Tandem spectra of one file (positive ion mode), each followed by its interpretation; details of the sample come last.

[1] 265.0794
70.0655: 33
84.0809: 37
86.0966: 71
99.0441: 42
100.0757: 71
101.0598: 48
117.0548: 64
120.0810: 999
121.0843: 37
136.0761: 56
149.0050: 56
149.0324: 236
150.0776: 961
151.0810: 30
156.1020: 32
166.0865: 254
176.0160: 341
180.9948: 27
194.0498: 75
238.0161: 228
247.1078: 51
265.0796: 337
Tentatively Thymidine, Cc1cn(C2CC(O)C(CO)O2)c(=O)[nH]c1=O (C10H14N2O5, [M+Na]+). RT 0.5 min.

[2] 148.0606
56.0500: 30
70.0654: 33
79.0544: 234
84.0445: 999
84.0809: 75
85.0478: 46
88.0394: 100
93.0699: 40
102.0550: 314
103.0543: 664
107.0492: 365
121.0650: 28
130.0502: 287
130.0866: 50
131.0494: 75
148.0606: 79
[M+H]+ of C5H9NO4, probably glutamic acid, NC(CCC(=O)O)C(=O)O. Class: Carboxylic acids and derivatives. (p = 0.82). RT 0.5 min.
Peak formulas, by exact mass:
m/z 148.0606 precursor
m/z 130.0502 C5H8NO3+
m/z 102.0550 C4H8NO2+
m/z 88.0394 C3H6NO2+
m/z 84.0445 C4H6NO+
Chance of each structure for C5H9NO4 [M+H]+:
glutamic acid, NC(CCC(=O)O)C(=O)O, p=0.82
something else, p=0.18

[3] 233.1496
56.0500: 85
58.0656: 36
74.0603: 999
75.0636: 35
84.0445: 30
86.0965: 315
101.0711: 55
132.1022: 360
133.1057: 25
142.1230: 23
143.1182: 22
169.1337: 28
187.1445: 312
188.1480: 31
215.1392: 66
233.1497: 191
Ion C10H21N2O4+, likely [M+H]+ of C10H20N2O4; structure open. (p = 0.99). RT 0.5 min.
Peak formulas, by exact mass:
m/z 233.1497 precursor
m/z 215.1392 C10H19N2O3+
m/z 187.1445 C9H19N2O2+
m/z 132.1022 C6H14NO2+
m/z 101.0711 C4H9N2O+
m/z 86.0965 C5H12N+
m/z 74.0603 C3H8NO+
m/z 56.0500 C3H6N+
Chance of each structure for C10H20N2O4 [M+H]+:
Threonylleucine, CC(C)CC(NC(=O)C(N)C(C)O)C(=O)O, p=0.30
Thr-Ile, CCC(C)C(NC(=O)C(N)C(C)O)C(=O)O, p=0.10
something else, p=0.60

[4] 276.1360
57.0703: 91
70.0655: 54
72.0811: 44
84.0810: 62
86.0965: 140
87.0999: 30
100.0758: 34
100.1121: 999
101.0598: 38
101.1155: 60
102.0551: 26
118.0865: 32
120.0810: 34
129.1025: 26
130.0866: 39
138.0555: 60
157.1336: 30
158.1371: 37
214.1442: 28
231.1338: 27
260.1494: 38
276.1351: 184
Small ions: 138.0555 C7H8NO2+, 100.1121 C6H14N+, 86.0965 C5H12N+, 84.0810 C5H10N+, 70.0655 C4H8N+, 57.0703 C4H9+. Candidate ion formulas, none certain: C12H23NO4P+, score 0.48. RT 0.6 min.

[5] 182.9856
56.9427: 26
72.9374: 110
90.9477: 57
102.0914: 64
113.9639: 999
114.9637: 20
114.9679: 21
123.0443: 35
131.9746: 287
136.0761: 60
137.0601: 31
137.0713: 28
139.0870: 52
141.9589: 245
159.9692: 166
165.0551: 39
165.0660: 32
Reads as inorganic or metal-containing ion. (p = 0.80). RT 0.6 min.

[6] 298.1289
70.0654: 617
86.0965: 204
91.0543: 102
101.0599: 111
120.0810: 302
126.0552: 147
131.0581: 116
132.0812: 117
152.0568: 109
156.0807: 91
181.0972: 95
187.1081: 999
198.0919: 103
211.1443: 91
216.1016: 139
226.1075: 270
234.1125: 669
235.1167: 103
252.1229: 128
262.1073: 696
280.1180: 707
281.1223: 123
Ion C14H20NO6+, likely [M+H]+ of C14H19NO6; structure open. (p = 0.95). RT 0.6 min.
Peak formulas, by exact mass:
m/z 280.1180 C14H18NO5+
m/z 262.1073 C14H16NO4+
m/z 252.1229 C13H18NO4+
m/z 234.1125 C13H16NO3+
m/z 226.1075 C11H16NO4+
m/z 216.1016 C13H14NO2+
m/z 198.0919 C13H12NO+
m/z 156.0807 C11H10N+
m/z 132.0812 C9H10N+
m/z 126.0552 C6H8NO2+
m/z 120.0810 C8H10N+
m/z 101.0599 C5H9O2+
m/z 91.0543 C7H7+
m/z 86.0965 C5H12N+
m/z 70.0654 C4H8N+
Chance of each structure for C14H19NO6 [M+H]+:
O=C(O)C(Cc1ccccc1)NCC1(O)OCC(O)C1O, p=0.25
O=C(O)C(Cc1ccccc1)NCC(=O)C(O)C(O)CO, p=0.09
something else, p=0.66

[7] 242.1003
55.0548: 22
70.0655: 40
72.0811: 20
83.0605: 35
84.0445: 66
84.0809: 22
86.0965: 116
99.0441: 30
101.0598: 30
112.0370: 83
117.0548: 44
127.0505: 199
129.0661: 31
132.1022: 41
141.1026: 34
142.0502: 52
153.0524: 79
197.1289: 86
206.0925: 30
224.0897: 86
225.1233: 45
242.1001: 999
Composition C9H17NNaO5+; not identified further. (p = 0.90). RT 0.6 min.
Peak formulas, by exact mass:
m/z 242.1001 precursor
m/z 224.0897 C9H15NNaO4+
m/z 153.0524 C6H10NaO3+
m/z 142.0502 C6H8NO3+
m/z 132.1022 C6H14NO2+
m/z 117.0548 C5H9O3+
m/z 112.0370 C3H7NNaO2+
m/z 101.0598 C5H9O2+
m/z 99.0441 C5H7O2+
m/z 86.0965 C5H12N+
m/z 84.0809 C5H10N+
m/z 84.0445 C4H6NO+
m/z 72.0811 C4H10N+
m/z 70.0655 C4H8N+
m/z 55.0548 C4H7+

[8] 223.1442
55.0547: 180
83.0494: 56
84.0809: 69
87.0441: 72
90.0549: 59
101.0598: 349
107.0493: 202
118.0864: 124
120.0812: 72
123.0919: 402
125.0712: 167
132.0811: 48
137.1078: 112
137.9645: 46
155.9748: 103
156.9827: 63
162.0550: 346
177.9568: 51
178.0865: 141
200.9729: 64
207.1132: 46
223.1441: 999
Ion formula probably C12H19N2O2+. (p = 0.87). RT 0.6 min.
Peak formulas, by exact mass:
m/z 223.1441 precursor
m/z 207.1132 C11H15N2O2+
m/z 178.0865 C10H12NO2+
m/z 137.1078 C8H13N2+
m/z 132.0811 C9H10N+
m/z 125.0712 C6H9N2O+
m/z 123.0919 C7H11N2+
m/z 120.0812 C8H10N+
m/z 118.0864 C5H12NO2+
m/z 107.0493 C7H7O+
m/z 101.0598 C5H9O2+
m/z 90.0549 C3H8NO2+
m/z 87.0441 C4H7O2+
m/z 84.0809 C5H10N+
m/z 83.0494 C5H7O+
m/z 55.0547 C4H7+

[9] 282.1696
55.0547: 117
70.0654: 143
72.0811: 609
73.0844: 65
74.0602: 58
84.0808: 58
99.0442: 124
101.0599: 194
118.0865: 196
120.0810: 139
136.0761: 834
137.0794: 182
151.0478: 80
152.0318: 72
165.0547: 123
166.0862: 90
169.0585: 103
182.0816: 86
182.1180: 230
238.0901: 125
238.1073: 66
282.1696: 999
Ion formula probably C15H24NO4+. This scan alone may not settle the call. (p = 0.72). RT 0.6 min.
Peak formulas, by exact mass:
m/z 282.1696 precursor
m/z 238.1073 C12H16NO4+
m/z 182.1180 C10H16NO2+
m/z 182.0816 C9H12NO3+
m/z 166.0862 C9H12NO2+
m/z 165.0547 C9H9O3+
m/z 136.0761 C8H10NO+
m/z 120.0810 C8H10N+
m/z 118.0865 C5H12NO2+
m/z 101.0599 C5H9O2+
m/z 99.0442 C5H7O2+
m/z 84.0808 C5H10N+
m/z 74.0602 C3H8NO+
m/z 72.0811 C4H10N+
m/z 70.0654 C4H8N+
m/z 55.0547 C4H7+

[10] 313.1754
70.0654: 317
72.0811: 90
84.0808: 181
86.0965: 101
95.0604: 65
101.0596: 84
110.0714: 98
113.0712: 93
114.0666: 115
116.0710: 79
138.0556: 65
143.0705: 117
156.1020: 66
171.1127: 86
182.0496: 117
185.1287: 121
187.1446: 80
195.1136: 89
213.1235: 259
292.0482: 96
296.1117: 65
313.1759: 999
Ion formula probably C15H25N2O5+. This scan alone may not settle the call. (p = 0.79). RT 0.6 min.
Peak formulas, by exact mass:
m/z 313.1759 precursor
m/z 213.1235 C10H17N2O3+
m/z 195.1136 C10H15N2O2+
m/z 187.1446 C9H19N2O2+
m/z 185.1287 C9H17N2O2+
m/z 171.1127 C8H15N2O2+
m/z 156.1020 C8H14NO2+
m/z 143.0705 C7H11O3+
m/z 138.0556 C7H8NO2+
m/z 116.0710 C5H10NO2+
m/z 113.0712 C5H9N2O+
m/z 101.0596 C5H9O2+
m/z 95.0604 C5H7N2+
m/z 86.0965 C5H12N+
m/z 84.0808 C5H10N+
m/z 72.0811 C4H10N+
m/z 70.0654 C4H8N+

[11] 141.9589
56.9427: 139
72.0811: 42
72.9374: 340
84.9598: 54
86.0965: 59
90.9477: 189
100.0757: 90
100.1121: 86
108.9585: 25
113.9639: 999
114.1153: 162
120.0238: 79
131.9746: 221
Reads as inorganic or metal-containing ion. (p = 0.80). RT 0.6 min.

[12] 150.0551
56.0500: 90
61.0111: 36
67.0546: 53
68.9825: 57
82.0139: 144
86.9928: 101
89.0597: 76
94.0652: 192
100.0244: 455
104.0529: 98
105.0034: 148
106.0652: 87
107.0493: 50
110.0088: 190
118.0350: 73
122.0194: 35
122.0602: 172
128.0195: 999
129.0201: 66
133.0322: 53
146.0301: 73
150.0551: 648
Composition C8H8NO2+; not identified further. This scan alone may not settle the call. Some main peaks are unassigned, so the spectrum may be mixed. RT 0.6 min.

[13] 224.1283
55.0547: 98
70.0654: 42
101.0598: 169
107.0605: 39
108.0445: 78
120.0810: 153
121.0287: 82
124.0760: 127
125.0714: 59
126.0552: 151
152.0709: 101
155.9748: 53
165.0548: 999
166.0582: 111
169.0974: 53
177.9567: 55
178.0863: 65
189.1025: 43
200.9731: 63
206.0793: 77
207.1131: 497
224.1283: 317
Ion formula probably C12H18NO3+. (p = 0.84). RT 0.6 min.
Peak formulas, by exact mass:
m/z 224.1283 precursor
m/z 178.0863 C10H12NO2+
m/z 165.0548 C9H9O3+
m/z 152.0709 C8H10NO2+
m/z 126.0552 C6H8NO2+
m/z 124.0760 C7H10NO+
m/z 121.0287 C7H5O2+
m/z 120.0810 C8H10N+
m/z 108.0445 C6H6NO+
m/z 101.0598 C5H9O2+
m/z 70.0654 C4H8N+
m/z 55.0547 C4H7+

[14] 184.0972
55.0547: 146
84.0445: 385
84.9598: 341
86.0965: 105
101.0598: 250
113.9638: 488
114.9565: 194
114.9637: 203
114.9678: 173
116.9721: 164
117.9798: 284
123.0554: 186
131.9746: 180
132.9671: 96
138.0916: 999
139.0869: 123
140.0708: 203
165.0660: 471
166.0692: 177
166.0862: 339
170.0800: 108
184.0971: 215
Composition C9H14NO3+; not identified further. RT 0.7 min.

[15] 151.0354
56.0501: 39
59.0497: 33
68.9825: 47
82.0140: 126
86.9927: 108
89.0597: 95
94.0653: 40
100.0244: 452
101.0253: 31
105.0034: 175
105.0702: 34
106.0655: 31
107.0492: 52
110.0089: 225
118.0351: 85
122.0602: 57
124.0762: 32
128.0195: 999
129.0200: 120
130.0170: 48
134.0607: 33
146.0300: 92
Probably not a sample metabolite as such: magnesium adduct ion, MgC5H7N2O2+. (p = 0.79). RT 0.7 min.

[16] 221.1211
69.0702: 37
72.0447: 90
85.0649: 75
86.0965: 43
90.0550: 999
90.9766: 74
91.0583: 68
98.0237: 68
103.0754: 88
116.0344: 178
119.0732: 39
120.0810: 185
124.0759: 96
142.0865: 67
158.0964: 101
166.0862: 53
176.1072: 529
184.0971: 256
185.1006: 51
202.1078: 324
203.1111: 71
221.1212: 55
Tentatively pantothenic acid, CC(C)(CO)C(O)C(=O)NCCC(=O)O (C9H17NO5, [M+H]+). The selected precursor is its M+1 isotope peak. (p = 0.58). RT 0.7 min.

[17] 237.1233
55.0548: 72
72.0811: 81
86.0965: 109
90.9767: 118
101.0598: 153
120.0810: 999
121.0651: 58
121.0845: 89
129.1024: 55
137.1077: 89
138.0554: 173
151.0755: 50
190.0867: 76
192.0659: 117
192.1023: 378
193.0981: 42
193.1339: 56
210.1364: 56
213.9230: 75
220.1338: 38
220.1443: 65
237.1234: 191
Ion C12H17N2O3+, likely [M+H]+ of C12H16N2O3; structure open. (p = 0.70). RT 0.7 min.
Peak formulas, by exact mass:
m/z 237.1234 precursor
m/z 193.1339 C11H17N2O+
m/z 193.0981 C10H13N2O2+
m/z 192.1023 C11H14NO2+
m/z 192.0659 C10H10NO3+
m/z 190.0867 C11H12NO2+
m/z 151.0755 C9H11O2+
m/z 138.0554 C7H8NO2+
m/z 137.1077 C8H13N2+
m/z 129.1024 C6H13N2O+
m/z 121.0651 C8H9O+
m/z 120.0810 C8H10N+
m/z 101.0598 C5H9O2+
m/z 86.0965 C5H12N+
m/z 72.0811 C4H10N+
m/z 55.0548 C4H7+

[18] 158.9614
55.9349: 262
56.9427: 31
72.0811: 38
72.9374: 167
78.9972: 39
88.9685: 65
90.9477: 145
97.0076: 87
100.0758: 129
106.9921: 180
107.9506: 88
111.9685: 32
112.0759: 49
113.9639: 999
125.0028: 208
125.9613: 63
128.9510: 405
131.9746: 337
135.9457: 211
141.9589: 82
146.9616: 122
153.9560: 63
Reads as inorganic or metal-containing ion. (p = 0.80). RT 0.7 min.

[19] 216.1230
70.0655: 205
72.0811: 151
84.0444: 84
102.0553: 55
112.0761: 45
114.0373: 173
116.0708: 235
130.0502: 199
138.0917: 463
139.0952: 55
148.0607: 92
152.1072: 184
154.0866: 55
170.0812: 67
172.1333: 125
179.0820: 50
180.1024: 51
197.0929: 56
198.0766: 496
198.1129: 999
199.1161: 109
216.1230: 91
Ion C10H18NO4+, likely [M+H]+ of C10H17NO4; structure open. (p = 0.88). RT 0.7 min.
Peak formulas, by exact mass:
m/z 216.1230 precursor
m/z 198.1129 C10H16NO3+
m/z 180.1024 C10H14NO2+
m/z 172.1333 C9H18NO2+
m/z 170.0812 C8H12NO3+
m/z 154.0866 C8H12NO2+
m/z 152.1072 C9H14NO+
m/z 148.0607 C5H10NO4+
m/z 138.0917 C8H12NO+
m/z 130.0502 C5H8NO3+
m/z 116.0708 C5H10NO2+
m/z 112.0761 C6H10NO+
m/z 102.0553 C4H8NO2+
m/z 84.0444 C4H6NO+
m/z 72.0811 C4H10N+
m/z 70.0655 C4H8N+
Chance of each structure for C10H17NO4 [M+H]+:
2-(cyclopentylamino)pentanedioic acid, O=C(O)CCC(NC1CCCC1)C(=O)O, p=0.19
something else, p=0.81

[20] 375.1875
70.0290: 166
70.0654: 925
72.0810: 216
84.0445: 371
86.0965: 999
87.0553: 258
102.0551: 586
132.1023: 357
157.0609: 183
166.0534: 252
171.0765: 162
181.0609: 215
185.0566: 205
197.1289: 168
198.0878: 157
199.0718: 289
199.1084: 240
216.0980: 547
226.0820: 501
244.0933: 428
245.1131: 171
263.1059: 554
Ion C15H27N4O7+, likely [M+H]+ of C15H26N4O7; structure open. This scan alone may not settle the call. (p = 0.92). RT 0.7 min.
Peak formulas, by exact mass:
m/z 245.1131 C10H17N2O5+
m/z 244.0933 C9H14N3O5+
m/z 226.0820 C9H12N3O4+
m/z 216.0980 C8H14N3O4+
m/z 199.1084 C9H15N2O3+
m/z 199.0718 C8H11N2O4+
m/z 198.0878 C8H12N3O3+
m/z 197.1289 C10H17N2O2+
m/z 185.0566 C7H9N2O4+
m/z 181.0609 C8H9N2O3+
m/z 171.0765 C7H11N2O3+
m/z 166.0534 C11H6N2+•
m/z 157.0609 C6H9N2O3+
m/z 132.1023 C6H14NO2+
m/z 102.0551 C4H8NO2+
m/z 87.0553 C3H7N2O+
m/z 86.0965 C5H12N+
m/z 84.0445 C4H6NO+
m/z 72.0810 C4H10N+
m/z 70.0654 C4H8N+
m/z 70.0290 C3H4NO+

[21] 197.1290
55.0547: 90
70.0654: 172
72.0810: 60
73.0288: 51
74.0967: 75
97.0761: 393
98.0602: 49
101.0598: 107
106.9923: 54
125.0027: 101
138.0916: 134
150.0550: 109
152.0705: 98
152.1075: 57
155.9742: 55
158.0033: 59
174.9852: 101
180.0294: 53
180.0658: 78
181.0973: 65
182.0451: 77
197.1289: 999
Ion C10H17N2O2+, likely [M+H]+ of C10H16N2O2; structure open. This scan alone may not settle the call. (p = 0.80). RT 0.7 min.
Peak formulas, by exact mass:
m/z 197.1289 precursor
m/z 181.0973 C9H13N2O2+
m/z 152.1075 C9H14NO+
m/z 152.0705 C8H10NO2+
m/z 138.0916 C8H12NO+
m/z 101.0598 C5H9O2+
m/z 98.0602 C5H8NO+
m/z 97.0761 C5H9N2+
m/z 74.0967 C4H12N+
m/z 73.0288 C3H5O2+
m/z 72.0810 C4H10N+
m/z 70.0654 C4H8N+
m/z 55.0547 C4H7+

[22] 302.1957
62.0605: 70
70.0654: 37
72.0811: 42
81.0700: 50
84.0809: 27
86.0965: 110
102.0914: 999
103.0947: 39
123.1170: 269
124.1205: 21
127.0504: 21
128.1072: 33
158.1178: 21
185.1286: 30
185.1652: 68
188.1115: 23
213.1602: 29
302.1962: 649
Tentatively CC1(C)CC(OC(=O)CCC(=O)O)CC(C)(C)N1CCO (C15H27NO5, [M+H]+). (p = 0.63). RT 0.7 min.
Peak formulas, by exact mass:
m/z 302.1962 precursor
m/z 123.1170 C9H15+
m/z 102.0914 C5H12NO+
m/z 86.0965 C5H12N+
m/z 81.0700 C6H9+
m/z 72.0811 C4H10N+
m/z 62.0605 C2H8NO+
Chance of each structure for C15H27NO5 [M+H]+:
CC1(C)CC(OC(=O)CCC(=O)O)CC(C)(C)N1CCO, p=0.63
CC1(C)CC(O)CC(C)(C)N1CCOC(=O)CCC(=O)O, p=0.05
CCON1C(C)(C)CC(OC(=O)CCC(=O)O)CC1(C)C, p=0.04
CC(O)N1C(C)(C)CC(OC(=O)CCC(=O)O)CC1(C)C, p=0.03
something else, p=0.25
